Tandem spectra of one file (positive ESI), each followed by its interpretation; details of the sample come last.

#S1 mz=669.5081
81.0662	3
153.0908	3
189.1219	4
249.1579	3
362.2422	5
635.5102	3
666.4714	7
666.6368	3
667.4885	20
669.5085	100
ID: Ion formula probably C42H69O6+. RT = 12.6 min

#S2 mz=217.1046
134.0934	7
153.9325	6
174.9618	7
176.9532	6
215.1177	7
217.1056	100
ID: Reads as inorganic or metal-containing ion. A better scan would help confirm this. (p = 0.78). RT = 12.6 min

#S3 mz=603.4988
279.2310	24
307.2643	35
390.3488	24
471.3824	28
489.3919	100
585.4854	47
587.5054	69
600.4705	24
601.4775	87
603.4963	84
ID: Ion formula probably C38H67O5+. RT = 12.6 min

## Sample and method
Organism: Mus musculus
MS platform: maXis
Treatment: high-fat diet
Genotype: Iga knockout
Antibiotics: none
Time: 11 months
Extract: ethanol-water (9:1)
Method: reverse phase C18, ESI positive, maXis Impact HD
Health: NASH, HCC, no IgA
Strain: C57Bl/6
Material: feces
Dataset: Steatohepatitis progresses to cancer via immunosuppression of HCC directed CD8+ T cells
